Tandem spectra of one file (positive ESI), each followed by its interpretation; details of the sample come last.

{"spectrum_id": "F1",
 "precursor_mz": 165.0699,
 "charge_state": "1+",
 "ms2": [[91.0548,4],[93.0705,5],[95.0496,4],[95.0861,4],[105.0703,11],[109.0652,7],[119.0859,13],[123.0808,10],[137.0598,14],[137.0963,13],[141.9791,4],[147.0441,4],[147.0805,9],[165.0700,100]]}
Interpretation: Low-mass fragments fit 91.0548 C7H7+. Commonly read as 91.0548 (benzyl or tropylium), though other structures fit. No confident formula. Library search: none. Retention 475 s.

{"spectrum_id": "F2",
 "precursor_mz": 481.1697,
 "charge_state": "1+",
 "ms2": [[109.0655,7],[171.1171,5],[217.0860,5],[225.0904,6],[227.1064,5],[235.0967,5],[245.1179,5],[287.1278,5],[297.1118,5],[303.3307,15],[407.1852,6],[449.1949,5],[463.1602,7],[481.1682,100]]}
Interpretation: Mass differences fit H2O to 463.1602. Low-mass fragments fit 171.1171 C13H15+, 109.0655 C7H9O+. No confident formula. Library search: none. Retention 476 s.

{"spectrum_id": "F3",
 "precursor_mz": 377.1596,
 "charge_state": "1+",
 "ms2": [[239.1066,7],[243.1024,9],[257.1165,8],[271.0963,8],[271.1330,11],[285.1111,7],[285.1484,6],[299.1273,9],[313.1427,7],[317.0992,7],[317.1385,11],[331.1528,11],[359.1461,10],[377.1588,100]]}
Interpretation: Ion C20H25O7+, likely [M+H]+ of C20H24O7; structure open. Retention 476 s.
Peak assignments: 239.1066 C16H15O2+ (loss of C4H10O5); 243.1024 C15H15O3+ (loss of C5H10O4); 271.0963 C16H15O4+ (loss of C4H10O3); 271.1330 C17H19O3+ (loss of C3H6O4); 285.1484 C18H21O3+ (loss of C2H4O4); 317.1385 C18H21O5+ (loss of C2H4O2); 377.1588 C20H25O7+ (precursor)

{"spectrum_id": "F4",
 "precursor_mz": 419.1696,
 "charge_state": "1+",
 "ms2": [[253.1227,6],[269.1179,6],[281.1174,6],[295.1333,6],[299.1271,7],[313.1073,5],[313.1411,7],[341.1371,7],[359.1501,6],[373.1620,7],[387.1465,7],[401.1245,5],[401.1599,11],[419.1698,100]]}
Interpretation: Ion C22H27O8+, likely [M+H]+ of C22H26O8; structure open. Retention 478 s.
Peak assignments: 253.1227 C17H17O2+ (loss of C5H10O6); 269.1179 C17H17O3+ (loss of C5H10O5); 281.1174 C18H17O3+ (loss of C4H10O5); 295.1333 C19H19O3+ (loss of C3H8O5); 313.1073 C18H17O5+ (loss of C4H10O3); 359.1501 C20H23O6+ (loss of C2H4O2); 401.1599 C22H25O7+ (loss of H2O); 419.1698 C22H27O8+ (precursor)

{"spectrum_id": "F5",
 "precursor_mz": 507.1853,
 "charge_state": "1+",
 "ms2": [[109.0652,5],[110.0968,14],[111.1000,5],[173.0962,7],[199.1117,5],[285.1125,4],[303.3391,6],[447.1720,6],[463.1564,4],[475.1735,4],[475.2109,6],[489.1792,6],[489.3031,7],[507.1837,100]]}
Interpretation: Low-mass fragments fit 110.0968 C7H12N+, 109.0652 C7H9O+. No confident formula. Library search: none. Retention 479 s.

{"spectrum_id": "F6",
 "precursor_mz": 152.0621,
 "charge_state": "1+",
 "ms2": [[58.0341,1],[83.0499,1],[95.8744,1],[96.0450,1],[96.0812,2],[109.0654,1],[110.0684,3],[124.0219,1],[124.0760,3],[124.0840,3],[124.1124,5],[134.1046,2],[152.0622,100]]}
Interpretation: No confident formula. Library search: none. Retention 479 s.

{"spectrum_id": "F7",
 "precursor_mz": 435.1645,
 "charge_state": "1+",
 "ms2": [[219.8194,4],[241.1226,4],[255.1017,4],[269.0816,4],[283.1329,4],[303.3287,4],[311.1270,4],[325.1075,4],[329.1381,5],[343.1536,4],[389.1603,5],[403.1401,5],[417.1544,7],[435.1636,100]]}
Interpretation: Ion C22H27O9+, likely [M+H]+ of C22H26O9; structure open. Retention 479 s.
Peak assignments: 241.1226 C16H17O2+ (loss of C6H10O7); 255.1017 C16H15O3+ (loss of C6H12O6); 269.0816 C16H13O4+ (loss of C6H14O5); 283.1329 C18H19O3+ (loss of C4H8O6); 325.1075 C19H17O5+ (loss of C3H10O4); 329.1381 C19H21O5+ (loss of C3H6O4); 343.1536 C20H23O5+ (loss of C2H4O4); 389.1603 C21H25O7+ (loss of CH2O2); 403.1401 C21H23O8+ (loss of CH4O); 417.1544 C22H25O8+ (loss of H2O); 435.1636 C22H27O9+ (precursor)

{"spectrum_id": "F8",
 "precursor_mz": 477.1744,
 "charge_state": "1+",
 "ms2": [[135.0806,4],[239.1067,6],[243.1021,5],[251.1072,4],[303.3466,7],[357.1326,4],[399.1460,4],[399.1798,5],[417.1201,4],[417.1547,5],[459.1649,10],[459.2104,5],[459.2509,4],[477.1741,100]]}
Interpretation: Best ion formula, uncertain: C24H29O10+. A better scan would help confirm this. Retention 480 s.
Peak assignments: 135.0806 C9H11O+; 239.1067 C16H15O2+; 243.1021 C15H15O3+; 251.1072 C17H15O2+; 399.1460 C22H23O7+ (loss of C2H6O3); 399.1798 C23H27O6+ (loss of CH2O4); 417.1201 C21H21O9+ (loss of C3H8O); 417.1547 C22H25O8+ (loss of C2H4O2); 459.1649 C24H27O9+ (loss of H2O); 477.1741 C24H29O10+ (precursor)

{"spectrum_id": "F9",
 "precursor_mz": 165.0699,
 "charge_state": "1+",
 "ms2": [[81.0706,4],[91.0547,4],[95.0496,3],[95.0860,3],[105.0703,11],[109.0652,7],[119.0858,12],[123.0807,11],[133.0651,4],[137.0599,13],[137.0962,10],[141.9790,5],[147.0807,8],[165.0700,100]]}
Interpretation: Low-mass fragments fit 91.0547 C7H7+. Commonly read as 91.0547 (benzyl or tropylium), though other structures fit. No confident formula. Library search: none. Retention 481 s.

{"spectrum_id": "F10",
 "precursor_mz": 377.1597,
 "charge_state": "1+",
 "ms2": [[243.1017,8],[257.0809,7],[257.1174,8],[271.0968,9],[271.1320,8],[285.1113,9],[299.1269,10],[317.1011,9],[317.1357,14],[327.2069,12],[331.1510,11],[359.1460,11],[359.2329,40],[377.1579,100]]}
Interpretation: No confident formula. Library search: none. Retention 482 s.

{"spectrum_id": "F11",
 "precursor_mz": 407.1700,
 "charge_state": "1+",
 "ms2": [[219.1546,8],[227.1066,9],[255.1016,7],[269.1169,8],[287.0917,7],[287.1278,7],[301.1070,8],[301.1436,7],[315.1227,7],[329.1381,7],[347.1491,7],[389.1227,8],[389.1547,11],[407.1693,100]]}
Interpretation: Ion C21H27O8+, likely [M+H]+ of C21H26O8; structure open. Retention 482 s.
Peak assignments: 227.1066 C15H15O2+ (loss of C6H12O6); 255.1016 C16H15O3+ (loss of C5H12O5); 287.0917 C16H15O5+ (loss of C5H12O3); 287.1278 C17H19O4+ (loss of C4H8O4); 301.1070 C17H17O5+ (loss of C4H10O3); 301.1436 C18H21O4+ (loss of C3H6O4); 315.1227 C18H19O5+ (loss of C3H8O3); 329.1381 C19H21O5+ (loss of C2H6O3); 347.1491 C19H23O6+ (loss of C2H4O2); 407.1693 C21H27O8+ (precursor)
Ranked candidates for C21H26O8 [M+H]+: Ailantinol A, COC(=O)C(C)C1CC(=O)OC2CC3C(C)=CC(=O)C(O)C3(C)C3C(=O)OCC213 31%; COC(=O)CC1C(C)C(=O)OC2CC3C(C)=CC(=O)C(O)C3(C)C3C(=O)OCC213 5%; none of these 64%

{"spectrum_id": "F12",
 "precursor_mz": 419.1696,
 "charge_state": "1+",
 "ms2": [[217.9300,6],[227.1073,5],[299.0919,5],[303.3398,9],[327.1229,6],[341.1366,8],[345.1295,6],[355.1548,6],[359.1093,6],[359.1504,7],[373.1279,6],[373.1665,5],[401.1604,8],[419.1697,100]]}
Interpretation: Ion formula C22H27O8+; adduct and structure open. Retention 484 s.
Peak assignments: 227.1073 C15H15O2+ (loss of C7H12O6); 299.0919 C17H15O5+ (loss of C5H12O3); 327.1229 C19H19O5+ (loss of C3H8O3); 355.1548 C21H23O5+ (loss of CH2O2 + H2O); 359.1504 C20H23O6+ (loss of C2H4O2); 373.1279 C20H21O7+ (loss of C2H6O); 373.1665 C21H25O6+ (loss of CH2O2); 401.1604 C22H25O7+ (loss of H2O); 419.1697 C22H27O8+ (precursor)

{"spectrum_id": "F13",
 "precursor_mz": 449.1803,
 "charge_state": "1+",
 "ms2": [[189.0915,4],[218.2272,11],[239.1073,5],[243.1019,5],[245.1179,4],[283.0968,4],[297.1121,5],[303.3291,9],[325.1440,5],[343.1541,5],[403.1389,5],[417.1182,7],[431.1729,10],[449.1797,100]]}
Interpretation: Best ion formula, uncertain: C23H29O9+. Retention 484 s.
Peak assignments: 189.0915 C12H13O2+; 239.1073 C16H15O2+; 243.1019 C15H15O3+; 245.1179 C15H17O3+; 283.0968 C17H15O4+ (loss of C6H14O5); 297.1121 C18H17O4+ (loss of C5H12O5); 325.1440 C20H21O4+ (loss of C3H8O5); 343.1541 C20H23O5+ (loss of C3H6O4); 403.1389 C21H23O8+ (loss of C2H6O); 449.1797 C23H29O9+ (precursor)

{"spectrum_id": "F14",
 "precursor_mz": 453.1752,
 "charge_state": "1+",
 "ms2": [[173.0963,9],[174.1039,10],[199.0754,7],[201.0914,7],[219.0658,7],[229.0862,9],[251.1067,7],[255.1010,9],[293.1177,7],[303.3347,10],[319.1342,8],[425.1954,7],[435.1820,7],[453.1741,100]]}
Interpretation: Best ion formula, uncertain: C22H29O10+. This ion alone may not settle the call. Retention 484 s.
Peak assignments: 173.0963 C12H13O+; 174.1039 C12H14O+•; 199.0754 C13H11O2+; 201.0914 C13H13O2+; 219.0658 C12H11O4+; 229.0862 C14H13O3+; 293.1177 C19H17O3+ (loss of C3H12O7); 319.1342 C21H19O3+ (loss of CH10O7); 453.1741 C22H29O10+ (precursor)

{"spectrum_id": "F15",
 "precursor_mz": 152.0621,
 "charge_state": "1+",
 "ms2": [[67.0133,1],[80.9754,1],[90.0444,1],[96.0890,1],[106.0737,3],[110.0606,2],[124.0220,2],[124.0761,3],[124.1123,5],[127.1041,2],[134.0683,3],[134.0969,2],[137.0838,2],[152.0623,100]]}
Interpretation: No confident formula. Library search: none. Retention 485 s.

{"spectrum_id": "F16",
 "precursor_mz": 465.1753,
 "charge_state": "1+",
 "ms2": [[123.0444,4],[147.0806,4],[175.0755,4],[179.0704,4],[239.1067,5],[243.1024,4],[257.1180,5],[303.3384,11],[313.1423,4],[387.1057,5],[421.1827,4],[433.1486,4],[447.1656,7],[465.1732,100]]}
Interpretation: Mass differences fit H2O to 447.1656. Low-mass fragments fit 123.0444 C7H7O2+. No confident formula. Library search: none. Retention 485 s.

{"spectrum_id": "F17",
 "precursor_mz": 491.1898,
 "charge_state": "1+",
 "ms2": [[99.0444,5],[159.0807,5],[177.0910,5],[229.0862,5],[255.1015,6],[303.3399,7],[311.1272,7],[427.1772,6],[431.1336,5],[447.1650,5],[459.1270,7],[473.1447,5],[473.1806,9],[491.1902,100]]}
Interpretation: Best ion formula, uncertain: C25H31O10+. A better scan would help confirm this. Retention 485 s.
Peak assignments: 99.0444 C5H7O2+; 159.0807 C11H11O+; 177.0910 C11H13O2+; 229.0862 C14H13O3+; 255.1015 C16H15O3+; 427.1772 C24H27O7+ (loss of CH2O2 + H2O); 431.1336 C22H23O9+ (loss of C3H8O); 447.1650 C23H27O9+ (loss of C2H4O); 473.1806 C25H29O9+ (loss of H2O); 491.1902 C25H31O10+ (precursor)

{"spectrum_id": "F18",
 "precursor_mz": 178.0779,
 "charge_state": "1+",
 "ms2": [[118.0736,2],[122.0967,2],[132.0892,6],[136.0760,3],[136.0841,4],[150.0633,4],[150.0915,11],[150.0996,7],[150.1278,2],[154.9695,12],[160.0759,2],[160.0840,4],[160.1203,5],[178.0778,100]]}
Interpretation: No confident formula. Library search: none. Retention 486 s.

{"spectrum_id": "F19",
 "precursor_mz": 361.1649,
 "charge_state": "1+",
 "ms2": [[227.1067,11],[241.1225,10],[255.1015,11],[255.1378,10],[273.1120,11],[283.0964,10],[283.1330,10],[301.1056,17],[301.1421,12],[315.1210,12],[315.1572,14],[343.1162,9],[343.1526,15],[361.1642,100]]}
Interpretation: Ion formula C20H25O6+; adduct and structure open. May be an in-source fragment. Retention 486 s.
Peak assignments: 227.1067 C15H15O2+ (loss of C5H10O4); 241.1225 C16H17O2+ (loss of C4H8O4); 255.1015 C16H15O3+ (loss of C4H10O3); 255.1378 C17H19O2+ (loss of C3H6O4); 273.1120 C16H17O4+ (loss of C4H8O2); 283.0964 C17H15O4+ (loss of C3H10O2); 283.1330 C18H19O3+ (loss of C2H6O3); 361.1642 C20H25O6+ (precursor)

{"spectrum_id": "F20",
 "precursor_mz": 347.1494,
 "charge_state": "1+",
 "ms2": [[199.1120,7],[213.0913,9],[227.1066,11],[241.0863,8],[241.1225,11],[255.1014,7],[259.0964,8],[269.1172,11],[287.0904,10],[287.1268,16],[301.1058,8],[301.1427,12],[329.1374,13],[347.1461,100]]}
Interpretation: No confident formula. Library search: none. Retention 486 s.

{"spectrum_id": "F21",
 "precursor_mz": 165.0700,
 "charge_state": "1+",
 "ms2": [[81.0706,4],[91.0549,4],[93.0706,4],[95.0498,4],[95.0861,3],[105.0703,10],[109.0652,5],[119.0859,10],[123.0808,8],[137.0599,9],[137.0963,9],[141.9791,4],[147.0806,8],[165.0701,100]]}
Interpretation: Low-mass fragments fit 91.0549 C7H7+. Commonly read as 91.0549 (benzyl or tropylium), though other structures fit. No confident formula. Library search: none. Retention 488 s.

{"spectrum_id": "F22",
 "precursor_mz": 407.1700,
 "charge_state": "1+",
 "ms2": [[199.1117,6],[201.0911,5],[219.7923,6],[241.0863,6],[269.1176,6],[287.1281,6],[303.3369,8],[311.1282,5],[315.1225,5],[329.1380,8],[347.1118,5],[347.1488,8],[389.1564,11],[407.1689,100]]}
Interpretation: Ion C21H27O8+, likely [M+H]+ of C21H26O8; structure open. Retention 488 s.
Peak assignments: 199.1117 C14H15O+; 201.0911 C13H13O2+; 241.0863 C15H13O3+ (loss of C6H14O5); 269.1176 C17H17O3+ (loss of C4H10O5); 287.1281 C17H19O4+ (loss of C4H8O4); 311.1282 C19H19O4+ (loss of C2H8O4); 315.1225 C18H19O5+ (loss of C3H8O3); 329.1380 C19H21O5+ (loss of C2H6O3); 347.1488 C19H23O6+ (loss of C2H4O2); 407.1689 C21H27O8+ (precursor)
Ranked candidates for C21H26O8 [M+H]+: Ailantinol A, COC(=O)C(C)C1CC(=O)OC2CC3C(C)=CC(=O)C(O)C3(C)C3C(=O)OCC213 19%; COC(=O)CC1C(C)C(=O)OC2CC3C(C)=CC(=O)C(O)C3(C)C3C(=O)OCC213 4%; none of these 77%

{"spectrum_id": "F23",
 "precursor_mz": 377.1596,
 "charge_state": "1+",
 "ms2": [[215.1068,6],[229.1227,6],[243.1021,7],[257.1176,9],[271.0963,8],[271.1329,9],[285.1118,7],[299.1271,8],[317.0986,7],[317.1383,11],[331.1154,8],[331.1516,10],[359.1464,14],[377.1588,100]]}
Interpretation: Ion C20H25O7+, likely [M+H]+ of C20H24O7; structure open. Retention 489 s.
Peak assignments: 215.1068 C14H15O2+ (loss of C6H10O5); 229.1227 C15H17O2+ (loss of C5H8O5); 243.1021 C15H15O3+ (loss of C5H10O4); 257.1176 C16H17O3+ (loss of C4H8O4); 271.0963 C16H15O4+ (loss of C4H10O3); 271.1329 C17H19O3+ (loss of C3H6O4); 285.1118 C17H17O4+ (loss of C3H8O3); 317.1383 C18H21O5+ (loss of C2H4O2); 377.1588 C20H25O7+ (precursor)

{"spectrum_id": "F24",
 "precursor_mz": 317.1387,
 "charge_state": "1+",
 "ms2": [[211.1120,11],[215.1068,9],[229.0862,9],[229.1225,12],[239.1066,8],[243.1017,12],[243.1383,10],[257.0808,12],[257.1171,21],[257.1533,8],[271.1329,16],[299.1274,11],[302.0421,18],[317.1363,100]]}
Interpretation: Mass differences fit CH2O2 to 271.1329, C2H4O2 to 257.1171, C2H2O3 to 243.1383. No confident formula. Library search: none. Retention 489 s.

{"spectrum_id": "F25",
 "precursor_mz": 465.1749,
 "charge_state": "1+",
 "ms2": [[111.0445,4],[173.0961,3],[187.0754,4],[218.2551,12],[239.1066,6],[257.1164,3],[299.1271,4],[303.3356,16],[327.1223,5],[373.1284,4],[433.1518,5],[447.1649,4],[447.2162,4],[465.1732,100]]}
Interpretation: Mass differences fit H2O to 447.1649. Low-mass fragments fit 111.0445 C6H7O2+. No confident formula. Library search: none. Retention 491 s.

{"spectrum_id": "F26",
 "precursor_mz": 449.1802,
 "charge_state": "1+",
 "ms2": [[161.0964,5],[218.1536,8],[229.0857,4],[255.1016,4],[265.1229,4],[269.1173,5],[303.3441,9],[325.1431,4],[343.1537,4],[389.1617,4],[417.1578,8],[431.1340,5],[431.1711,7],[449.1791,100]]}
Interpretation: Best ion formula, uncertain: C23H29O9+. Retention 491 s.
Peak assignments: 161.0964 C11H13O+; 229.0857 C14H13O3+; 255.1016 C16H15O3+ (loss of C7H14O6); 265.1229 C18H17O2+ (loss of C5H12O7); 269.1173 C17H17O3+ (loss of C6H12O6); 325.1431 C20H21O4+ (loss of C3H8O5); 343.1537 C20H23O5+ (loss of C3H6O4); 389.1617 C21H25O7+ (loss of C2H4O2); 431.1711 C23H27O8+ (loss of H2O); 449.1791 C23H29O9+ (precursor)

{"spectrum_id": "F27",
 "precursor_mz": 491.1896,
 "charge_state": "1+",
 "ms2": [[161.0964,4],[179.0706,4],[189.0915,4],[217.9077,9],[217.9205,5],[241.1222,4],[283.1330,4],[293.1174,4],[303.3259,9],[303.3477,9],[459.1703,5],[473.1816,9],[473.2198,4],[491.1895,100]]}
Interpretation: Best ion formula, uncertain: C23H32NaO10+. Retention 491 s.
Peak assignments: 161.0964 C11H13O+; 179.0706 C10H11O3+; 189.0915 C12H13O2+; 241.1222 C16H17O2+; 283.1330 C18H19O3+; 491.1895 C23H32NaO10+ (precursor)

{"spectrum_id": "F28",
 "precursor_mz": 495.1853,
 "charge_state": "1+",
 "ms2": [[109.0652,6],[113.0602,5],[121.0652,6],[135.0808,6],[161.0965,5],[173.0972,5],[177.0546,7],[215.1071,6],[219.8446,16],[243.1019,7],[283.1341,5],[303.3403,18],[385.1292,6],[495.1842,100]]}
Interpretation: Low-mass fragments fit 135.0808 C9H11O+, 121.0652 C8H9O+, 113.0602 C6H9O2+, 109.0652 C7H9O+. No confident formula. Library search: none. Retention 491 s.

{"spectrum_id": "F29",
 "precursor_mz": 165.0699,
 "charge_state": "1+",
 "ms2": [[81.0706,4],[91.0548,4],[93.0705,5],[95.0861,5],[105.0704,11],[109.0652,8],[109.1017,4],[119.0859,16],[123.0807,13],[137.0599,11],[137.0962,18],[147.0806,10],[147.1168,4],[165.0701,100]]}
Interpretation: Low-mass fragments fit 91.0548 C7H7+. Commonly read as 91.0548 (benzyl or tropylium), though other structures fit. No confident formula. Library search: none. Retention 494 s.

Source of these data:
Listed for the study as a whole: Synechococcus, environmental samples
Acquired on: Orbitrap QExactive HF
Study design: Interlaboratory comparison of LC-MS/MS analysis of marine dissolved organic matter and algal extracts. Samples include algal extract, a marine DOM mixture, and their mixtures at different ratios, with blanks and QC.
Preparation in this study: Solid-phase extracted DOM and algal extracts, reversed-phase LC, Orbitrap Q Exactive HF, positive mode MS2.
Material: mixture of algal extract and marine DOM
Title: DOM Interlab-LCMS 2021 - lab15
